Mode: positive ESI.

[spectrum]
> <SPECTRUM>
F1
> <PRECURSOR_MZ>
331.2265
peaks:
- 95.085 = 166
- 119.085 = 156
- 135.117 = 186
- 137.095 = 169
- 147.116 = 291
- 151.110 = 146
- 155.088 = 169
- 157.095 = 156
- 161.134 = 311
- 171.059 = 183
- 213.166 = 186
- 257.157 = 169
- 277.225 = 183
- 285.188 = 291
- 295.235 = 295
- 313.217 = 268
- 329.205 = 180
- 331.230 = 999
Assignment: Best ion formula, uncertain: C21H31O3+. Retention 273 s.

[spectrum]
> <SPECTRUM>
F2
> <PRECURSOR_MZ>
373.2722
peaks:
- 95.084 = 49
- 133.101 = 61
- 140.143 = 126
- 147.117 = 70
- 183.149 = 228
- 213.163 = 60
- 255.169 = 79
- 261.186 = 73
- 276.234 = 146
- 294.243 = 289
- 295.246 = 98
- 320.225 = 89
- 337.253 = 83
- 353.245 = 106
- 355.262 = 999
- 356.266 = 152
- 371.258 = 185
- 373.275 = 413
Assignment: Best ion formula, uncertain: C24H37O3+. Retention 272 s.

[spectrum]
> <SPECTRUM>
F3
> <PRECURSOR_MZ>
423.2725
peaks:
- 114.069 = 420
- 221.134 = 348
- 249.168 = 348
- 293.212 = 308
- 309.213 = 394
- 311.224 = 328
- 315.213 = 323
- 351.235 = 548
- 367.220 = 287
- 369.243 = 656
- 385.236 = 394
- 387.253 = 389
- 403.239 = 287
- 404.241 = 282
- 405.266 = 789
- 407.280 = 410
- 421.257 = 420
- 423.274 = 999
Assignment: Best ion formula, uncertain: C24H39O6+. A better scan would help confirm this. Retention 262 s.

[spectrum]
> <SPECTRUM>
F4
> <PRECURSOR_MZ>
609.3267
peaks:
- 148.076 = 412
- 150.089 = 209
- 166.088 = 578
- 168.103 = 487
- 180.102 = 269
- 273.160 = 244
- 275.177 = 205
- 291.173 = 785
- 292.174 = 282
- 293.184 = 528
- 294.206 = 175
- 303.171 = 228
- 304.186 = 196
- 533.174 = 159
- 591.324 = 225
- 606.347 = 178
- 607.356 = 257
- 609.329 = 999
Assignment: Likely formula C33H44N4O7 ([M+H]+, ion C33H45N4O7+). Likely class: Tetrapyrroles and derivatives. A better scan would help confirm this. Retention 297 s.
Peak assignments: m/z 609.329 C33H45N4O7+ precursor; m/z 591.324 C33H43N4O6+ (H2O lost); m/z 304.186 C13H26N3O5+; m/z 303.171 C17H23N2O3+; m/z 294.206 C17H28NO3+; m/z 275.177 C16H23N2O2+; m/z 273.160 C16H21N2O2+; m/z 180.102 C10H14NO2+; m/z 168.103 C9H14NO2+; m/z 166.088 C9H12NO2+; m/z 148.076 C9H10NO+
Chance of each structure for C33H44N4O7 [M+H]+: CCC1=C(C)C(Cc2[nH]c(Cc3[nH]c(CC4NC(=O)C(C)=C4CCO)c(C)c3CCC(=O)O)c(CCC(=O)O)c2C)NC1=O 0.22; CC=C1C(=O)NC(Cc2[nH]c(Cc3[nH]c(=CC4NC(=O)C(C)C4CC)c(=CO)c3CCC(=O)O)c(CCC(=O)O)c2C)C1C 0.03; CCC1C(=O)NC(Cc2[nH]c(Cc3[nH]c(C=C4NC(=O)C(C)C4CC)c(C)c3CCC(=O)O)c(CCC(=O)O)c2C)C1=CO 0.03; something else 0.72

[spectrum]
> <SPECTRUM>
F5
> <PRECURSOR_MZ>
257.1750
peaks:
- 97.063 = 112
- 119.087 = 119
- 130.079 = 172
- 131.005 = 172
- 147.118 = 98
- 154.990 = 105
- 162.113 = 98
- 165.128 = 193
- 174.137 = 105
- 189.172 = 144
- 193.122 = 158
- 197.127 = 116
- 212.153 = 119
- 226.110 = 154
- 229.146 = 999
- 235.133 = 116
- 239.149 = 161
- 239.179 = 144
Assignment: Composition C14H25O4+; not identified further. A better scan would help confirm this. Some main peaks are unassigned, so the spectrum may be mixed. Retention 292 s.

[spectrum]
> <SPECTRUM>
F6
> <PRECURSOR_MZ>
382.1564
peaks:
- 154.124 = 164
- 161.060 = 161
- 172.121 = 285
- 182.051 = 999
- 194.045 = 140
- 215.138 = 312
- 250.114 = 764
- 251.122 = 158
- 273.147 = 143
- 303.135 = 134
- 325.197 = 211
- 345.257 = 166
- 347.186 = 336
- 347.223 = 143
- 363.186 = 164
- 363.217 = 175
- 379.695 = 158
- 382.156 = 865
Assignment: Likely formula C16H23N5O4S ([M+H]+, ion C16H24N5O4S+). A better scan would help confirm this. Retention 277 s.
Peak assignments: m/z 382.156 C16H24N5O4S+ precursor; m/z 251.122 C13H19N2OS+ (C3H5N3O3 lost); m/z 172.121 C6H14N5O+; m/z 161.060 C10H9O2+; m/z 154.124 C9H16NO+
Chance of each structure for C16H23N5O4S [M+H]+: CSc1nc(NCC=C(C)C)c2ncn(C3OC(CO)C(O)C3O)c2n1 0.30; C=C(C)CCNc1nc(SC)nc2c1ncn2C1OC(CO)C(O)C1O 0.03; something else 0.67

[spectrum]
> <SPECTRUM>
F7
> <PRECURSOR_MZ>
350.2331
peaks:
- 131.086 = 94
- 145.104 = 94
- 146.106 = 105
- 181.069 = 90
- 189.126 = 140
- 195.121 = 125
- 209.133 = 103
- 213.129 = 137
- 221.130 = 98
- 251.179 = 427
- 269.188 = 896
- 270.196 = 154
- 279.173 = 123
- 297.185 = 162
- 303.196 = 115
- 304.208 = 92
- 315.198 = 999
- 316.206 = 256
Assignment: Likely formula C20H28O4 ([M+NH4]+, ion C20H32NO4+). Retention 287 s.
Peak assignments: m/z 315.198 C20H27O3+ (H2O + NH3 lost); m/z 303.196 C19H27O3+ (CH5NO lost); m/z 297.185 C20H25O2+ (2 H2O + NH3 lost); m/z 279.173 C20H23O+ (H9NO3 lost); m/z 251.179 C19H23+ (CH9NO4 lost); m/z 189.126 C13H17O+ (C7H15NO3 lost); m/z 131.086 C10H11+

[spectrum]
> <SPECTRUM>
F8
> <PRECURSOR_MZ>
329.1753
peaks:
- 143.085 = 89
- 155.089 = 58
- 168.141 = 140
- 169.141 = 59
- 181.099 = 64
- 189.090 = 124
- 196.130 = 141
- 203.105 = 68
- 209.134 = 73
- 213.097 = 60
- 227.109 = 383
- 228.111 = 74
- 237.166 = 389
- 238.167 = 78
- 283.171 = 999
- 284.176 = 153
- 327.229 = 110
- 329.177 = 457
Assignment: Composition C20H25O4+; not identified further. A better scan would help confirm this. Retention 288 s.
Peak assignments: m/z 329.177 C20H25O4+ precursor; m/z 283.171 C19H23O2+ (CH2O2 lost); m/z 237.166 C18H21+ (C2H4O4 lost); m/z 227.109 C15H15O2+ (C5H10O2 lost); m/z 209.134 C16H17+ (C4H8O4 lost); m/z 189.090 C12H13O2+ (C8H12O2 lost); m/z 143.085 C11H11+ (C9H14O4 lost)

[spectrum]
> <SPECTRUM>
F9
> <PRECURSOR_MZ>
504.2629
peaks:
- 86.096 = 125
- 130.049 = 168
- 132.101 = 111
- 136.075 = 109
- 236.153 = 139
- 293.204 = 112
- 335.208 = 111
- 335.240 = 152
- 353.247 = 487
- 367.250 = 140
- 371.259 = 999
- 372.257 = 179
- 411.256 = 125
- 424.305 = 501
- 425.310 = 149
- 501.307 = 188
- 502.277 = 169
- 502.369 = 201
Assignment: Best ion formula, uncertain: C24H42NO8S+. Retention 276 s.
Peak assignments: m/z 424.305 C24H42NO5+ (SO3 lost); m/z 411.256 C23H39O4S+ (CH3NO4 lost); m/z 371.259 C21H39O3S+ (C3H3NO5 lost); m/z 335.240 C21H35OS+ (C3H7NO7 lost); m/z 335.208 C16H31O7+ (C8H11NOS lost)

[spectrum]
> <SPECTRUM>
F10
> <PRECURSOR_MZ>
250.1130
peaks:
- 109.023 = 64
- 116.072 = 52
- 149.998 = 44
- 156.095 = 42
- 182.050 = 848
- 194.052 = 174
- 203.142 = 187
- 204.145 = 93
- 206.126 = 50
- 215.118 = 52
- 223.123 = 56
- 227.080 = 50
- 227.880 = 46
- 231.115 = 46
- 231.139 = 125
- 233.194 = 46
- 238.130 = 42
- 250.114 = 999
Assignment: Tentatively N-(3-methylbut-2-enyl)-2-methylsulfanyl-7H-purin-6-amine, CSc1nc(NCC=C(C)C)c2[nH]cnc2n1 (C11H15N5S, [M+H]+). A better scan would help confirm this. Retention 271 s.
Peak assignments: m/z 250.114 C11H16N5S+ precursor; m/z 182.050 C6H8N5S+ (C5H8 lost)
Chance of each structure for C11H15N5S [M+H]+: N-(3-methylbut-2-enyl)-2-methylsulfanyl-7H-purin-6-amine, CSc1nc(NCC=C(C)C)c2[nH]cnc2n1 0.54; something else 0.46

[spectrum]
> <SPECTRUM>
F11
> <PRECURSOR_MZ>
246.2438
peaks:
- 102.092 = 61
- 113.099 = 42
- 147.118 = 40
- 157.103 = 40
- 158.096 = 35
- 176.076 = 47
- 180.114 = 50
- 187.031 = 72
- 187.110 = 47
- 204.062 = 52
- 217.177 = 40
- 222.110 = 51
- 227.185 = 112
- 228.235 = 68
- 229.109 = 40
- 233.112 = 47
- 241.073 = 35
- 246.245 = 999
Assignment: Best ion formula, uncertain: C14H32NO2+. Retention 279 s.

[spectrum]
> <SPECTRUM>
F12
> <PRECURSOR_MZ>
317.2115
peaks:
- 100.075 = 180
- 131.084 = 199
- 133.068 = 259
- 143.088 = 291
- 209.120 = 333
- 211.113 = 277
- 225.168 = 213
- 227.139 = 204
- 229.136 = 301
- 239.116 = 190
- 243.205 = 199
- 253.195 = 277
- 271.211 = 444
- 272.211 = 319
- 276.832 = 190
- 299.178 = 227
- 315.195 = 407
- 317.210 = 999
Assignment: Likely formula C20H28O3 ([M+H]+, ion C20H29O3+). Some main peaks are unassigned, so the spectrum may be mixed. Retention 275 s.

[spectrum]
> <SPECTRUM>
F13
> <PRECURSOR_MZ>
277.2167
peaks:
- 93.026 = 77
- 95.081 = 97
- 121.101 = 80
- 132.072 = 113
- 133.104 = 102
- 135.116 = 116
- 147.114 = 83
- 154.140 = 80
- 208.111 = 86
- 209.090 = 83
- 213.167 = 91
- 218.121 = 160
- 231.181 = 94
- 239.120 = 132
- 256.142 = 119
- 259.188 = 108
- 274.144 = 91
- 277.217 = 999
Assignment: Best ion formula, uncertain: C18H29O2+. Retention 264 s.

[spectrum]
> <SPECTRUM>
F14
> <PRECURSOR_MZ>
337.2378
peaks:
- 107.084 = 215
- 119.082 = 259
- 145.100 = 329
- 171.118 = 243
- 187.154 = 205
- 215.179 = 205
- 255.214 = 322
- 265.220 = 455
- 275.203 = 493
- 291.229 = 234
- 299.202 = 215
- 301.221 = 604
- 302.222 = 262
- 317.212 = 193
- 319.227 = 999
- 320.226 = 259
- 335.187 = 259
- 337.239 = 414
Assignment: Composition C20H33O4+; not identified further. Retention 292 s.

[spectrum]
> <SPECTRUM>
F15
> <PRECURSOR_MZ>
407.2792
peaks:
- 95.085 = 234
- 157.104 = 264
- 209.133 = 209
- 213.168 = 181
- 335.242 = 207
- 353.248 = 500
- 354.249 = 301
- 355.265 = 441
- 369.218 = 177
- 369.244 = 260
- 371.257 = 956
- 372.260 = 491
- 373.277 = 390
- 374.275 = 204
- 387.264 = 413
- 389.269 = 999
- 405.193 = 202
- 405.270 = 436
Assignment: Composition C24H39O5+; not identified further. Retention 282 s.

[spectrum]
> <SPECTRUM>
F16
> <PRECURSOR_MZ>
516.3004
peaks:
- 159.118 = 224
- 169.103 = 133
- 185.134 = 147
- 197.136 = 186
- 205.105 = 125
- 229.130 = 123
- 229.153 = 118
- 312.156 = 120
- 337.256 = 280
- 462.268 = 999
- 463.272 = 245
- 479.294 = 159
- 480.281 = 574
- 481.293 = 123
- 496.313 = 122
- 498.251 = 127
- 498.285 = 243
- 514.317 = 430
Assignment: [M+H]+ of C26H45NO7S; a weak lead is Taurocholic acid, CC(CCC(=O)NCCS(=O)(=O)O)C1CCC2C3C(O)CC4CC(O)CCC4(C)C3CC(O)C12C or something close to it. Likely class: Steroids and steroid derivatives. Retention 270 s.
Peak assignments: m/z 498.285 C26H44NO6S+ (H2O lost); m/z 480.281 C26H42NO5S+ (2 H2O lost); m/z 462.268 C26H40NO4S+ (3 H2O lost); m/z 205.105 C13H17S+; m/z 197.136 C12H21S+; m/z 185.134 C14H17+; m/z 169.103 C13H13+; m/z 159.118 C12H15+
Chance of each structure for C26H45NO7S [M+H]+: CC(CCC(=O)NCCS(=O)(=O)O)C1CCC2C3(O)CCC4CC(O)CCC4(C)C3CC(O)C12C 0.08; taurohyocholic acid, CC(CCC(=O)NCCS(=O)(=O)O)C1CCC2C3C(O)C(O)C4CC(O)CCC4(C)C3CCC12C 0.08; Taurocholic acid, CC(CCC(=O)NCCS(=O)(=O)O)C1CCC2C3C(O)CC4CC(O)CCC4(C)C3CC(O)C12C 0.07; something else 0.77

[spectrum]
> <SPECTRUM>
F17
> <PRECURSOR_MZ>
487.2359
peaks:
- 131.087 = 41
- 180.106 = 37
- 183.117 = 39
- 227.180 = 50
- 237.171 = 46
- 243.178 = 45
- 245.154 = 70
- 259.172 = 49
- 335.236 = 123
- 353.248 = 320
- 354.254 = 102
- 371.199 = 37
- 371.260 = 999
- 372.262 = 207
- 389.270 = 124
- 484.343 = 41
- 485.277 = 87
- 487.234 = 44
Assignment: Likely formula C24H38O8S ([M+H]+, ion C24H39O8S+). Likely class: Steroids and steroid derivatives. Retention 274 s.
Peak assignments: m/z 487.234 C24H39O8S+ precursor; m/z 389.270 C24H37O4+ (H2O4S lost); m/z 371.260 C21H39O3S+ (C3O5 lost); m/z 259.172 C14H27O2S+; m/z 245.154 C16H21O2+; m/z 243.178 C14H27OS+; m/z 237.171 C11H25O5+; m/z 227.180 C17H23+; m/z 131.087 C10H11+
Chance of each structure for C24H38O8S [M+H]+: CC(CCC(=O)O)C1CCC2C3C(OS(=O)(=O)O)CC4CC(=O)CCC4(C)C3CC(O)C12C 0.32; CC(CCC(=O)O)C1CCC2C3C(O)CC4CC(=O)CCC4(C)C3CC(OS(=O)(=O)O)C12C (in silico) 0.04; CC(CCC(=O)O)C1CCC2C3C(O)C=C4CC(OS(=O)(=O)O)CCC4(C)C3CC(O)C12C (in silico) 0.03; something else 0.61

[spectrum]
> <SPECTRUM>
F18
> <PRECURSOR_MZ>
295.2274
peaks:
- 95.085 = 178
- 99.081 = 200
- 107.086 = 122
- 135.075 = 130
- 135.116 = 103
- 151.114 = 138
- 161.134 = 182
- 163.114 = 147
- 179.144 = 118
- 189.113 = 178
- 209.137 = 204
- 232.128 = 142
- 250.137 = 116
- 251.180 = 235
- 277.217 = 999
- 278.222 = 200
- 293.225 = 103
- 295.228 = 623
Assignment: A weak lead: FA 18:3;O, C18H30O3, [M+H]+. Retention 263 s.
Peak assignments: m/z 295.228 C18H31O3+ precursor; m/z 277.217 C18H29O2+ (H2O lost); m/z 179.144 C12H19O+ (C6H12O2 lost); m/z 161.134 C12H17+ (C6H14O3 lost); m/z 135.116 C10H15+ (C8H16O3 lost); m/z 107.086 C8H11+ (C10H20O3 lost); m/z 99.081 C6H11O+ (C12H20O2 lost); m/z 95.085 C7H11+

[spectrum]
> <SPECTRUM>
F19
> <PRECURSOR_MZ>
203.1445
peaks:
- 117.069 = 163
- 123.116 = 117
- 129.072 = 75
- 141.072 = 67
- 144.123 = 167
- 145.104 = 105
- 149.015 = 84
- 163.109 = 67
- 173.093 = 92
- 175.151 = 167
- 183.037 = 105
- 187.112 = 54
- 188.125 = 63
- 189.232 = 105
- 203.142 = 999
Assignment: Best ion formula, uncertain: C14H19O+. A better scan would help confirm this. Retention 269 s.

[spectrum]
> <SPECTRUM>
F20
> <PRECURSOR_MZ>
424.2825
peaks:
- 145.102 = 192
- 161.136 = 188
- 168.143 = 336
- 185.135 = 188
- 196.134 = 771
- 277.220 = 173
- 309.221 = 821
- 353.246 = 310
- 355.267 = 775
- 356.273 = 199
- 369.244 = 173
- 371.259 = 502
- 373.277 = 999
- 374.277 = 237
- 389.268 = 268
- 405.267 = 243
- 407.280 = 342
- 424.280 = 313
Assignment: Likely formula C22H37N3O5 ([M+H]+, ion C22H38N3O5+). A better scan would help confirm this. Retention 288 s.
Peak assignments: m/z 424.280 C22H38N3O5+ precursor; m/z 353.246 C19H33N2O4+ (C3H5NO lost); m/z 196.134 C11H18NO2+; m/z 145.102 C11H13+

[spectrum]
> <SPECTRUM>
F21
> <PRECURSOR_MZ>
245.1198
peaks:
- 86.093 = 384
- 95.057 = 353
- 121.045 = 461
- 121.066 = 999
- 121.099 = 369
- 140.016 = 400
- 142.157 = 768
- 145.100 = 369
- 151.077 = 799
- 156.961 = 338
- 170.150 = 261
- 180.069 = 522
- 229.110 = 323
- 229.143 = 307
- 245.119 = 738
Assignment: Best ion formula, uncertain: C15H17O3+. A better scan would help confirm this. Some main peaks are unassigned, so the spectrum may be mixed. Retention 285 s.

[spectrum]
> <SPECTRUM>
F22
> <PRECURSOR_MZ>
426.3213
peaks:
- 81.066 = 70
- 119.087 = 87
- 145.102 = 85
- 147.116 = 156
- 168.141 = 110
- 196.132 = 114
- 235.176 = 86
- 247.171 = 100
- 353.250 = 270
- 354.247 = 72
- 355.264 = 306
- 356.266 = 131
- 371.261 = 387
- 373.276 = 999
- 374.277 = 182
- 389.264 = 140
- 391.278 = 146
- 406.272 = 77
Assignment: [M+NH4]+ of C24H40O5; a weak lead is cholic acid, CC(CCC(=O)O)C1CCC2C3C(O)CC4CC(O)CCC4(C)C3CC(O)C12C or something close to it. Likely class: Steroids and steroid derivatives. A better scan would help confirm this. Retention 291 s.
Peak assignments: m/z 373.276 C24H37O3+ (2 H2O + NH3 lost); m/z 355.264 C24H35O2+ (H9NO3 lost); m/z 196.132 C11H18NO2+; m/z 147.116 C11H15+; m/z 145.102 C11H13+
Chance of each structure for C24H40O5 [M+NH4]+: Muricholic acid, CC(CCC(=O)O)C1CCC2C3C(O)C(O)C4CC(O)CCC4(C)C3CCC12C 0.23; cholic acid, CC(CCC(=O)O)C1CCC2C3C(O)CC4CC(O)CCC4(C)C3CC(O)C12C 0.09; 1beta,3alpha,7alpha-Trihydroxy-5beta-cholan-24-oic Acid, CC(CCC(=O)O)C1CCC2C3C(O)CC4CC(O)CC(O)C4(C)C3CCC12C 0.04; 1,3,12-Trihydroxycholan-24-oic acid, CC(CCC(=O)O)C1CCC2C3CCC4CC(O)CC(O)C4(C)C3CC(O)C12C 0.04; something else 0.60

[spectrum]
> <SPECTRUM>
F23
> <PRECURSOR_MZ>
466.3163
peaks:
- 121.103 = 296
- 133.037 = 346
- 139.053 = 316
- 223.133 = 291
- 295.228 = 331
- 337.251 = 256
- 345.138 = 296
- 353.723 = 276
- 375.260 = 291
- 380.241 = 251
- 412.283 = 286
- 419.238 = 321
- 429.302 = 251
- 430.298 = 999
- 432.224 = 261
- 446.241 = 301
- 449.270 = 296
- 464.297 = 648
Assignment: [M+H]+ of C26H43NO6; a weak lead is glycocholic acid, CC(CCC(=O)NCC(=O)O)C1CCC2C3C(O)CC4CC(O)CCC4(C)C3CC(O)C12C or something close to it. Retention 268 s.

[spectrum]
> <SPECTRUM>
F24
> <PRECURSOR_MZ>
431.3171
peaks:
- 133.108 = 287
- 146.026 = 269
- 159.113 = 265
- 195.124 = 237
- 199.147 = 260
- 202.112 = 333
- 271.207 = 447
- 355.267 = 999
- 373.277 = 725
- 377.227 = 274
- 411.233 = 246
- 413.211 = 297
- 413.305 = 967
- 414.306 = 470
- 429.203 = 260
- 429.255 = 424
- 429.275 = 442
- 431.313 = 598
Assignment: Composition C27H43O4+; not identified further. Some main peaks are unassigned, so the spectrum may be mixed. Retention 297 s.

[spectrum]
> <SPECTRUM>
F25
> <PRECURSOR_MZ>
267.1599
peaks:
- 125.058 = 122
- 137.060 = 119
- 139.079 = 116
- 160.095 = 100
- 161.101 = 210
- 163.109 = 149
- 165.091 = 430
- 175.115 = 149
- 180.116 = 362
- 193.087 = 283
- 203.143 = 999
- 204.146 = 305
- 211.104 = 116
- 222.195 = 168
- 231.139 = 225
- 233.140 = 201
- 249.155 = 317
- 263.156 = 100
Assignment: Likely formula C15H22O4 ([M+H]+, ion C15H23O4+). Retention 268 s.
Peak assignments: m/z 231.139 C15H19O2+ (2 H2O lost); m/z 203.143 C14H19O+ (CH2O2 + H2O lost); m/z 193.087 C11H13O3+ (C4H10O lost); m/z 165.091 C10H13O2+ (C5H10O2 lost); m/z 137.060 C8H9O2+ (C7H14O2 lost)

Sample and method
Source: Mus musculus
Mass spectrometer: maXis
Preparation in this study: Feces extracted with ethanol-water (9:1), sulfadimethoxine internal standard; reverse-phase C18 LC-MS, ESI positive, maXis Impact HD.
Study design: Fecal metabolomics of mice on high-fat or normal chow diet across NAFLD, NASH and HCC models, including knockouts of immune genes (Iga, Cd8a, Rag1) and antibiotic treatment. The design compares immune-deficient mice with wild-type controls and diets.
Health: NASH, obesity, CD8KO
Extract: ethanol-water (9:1)
Material: feces
Method: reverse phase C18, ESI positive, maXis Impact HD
Strain: C57Bl/6
Treatment: high-fat diet
Time: 6 months
Antibiotics: none
Genotype: Cd8a knockout
Study: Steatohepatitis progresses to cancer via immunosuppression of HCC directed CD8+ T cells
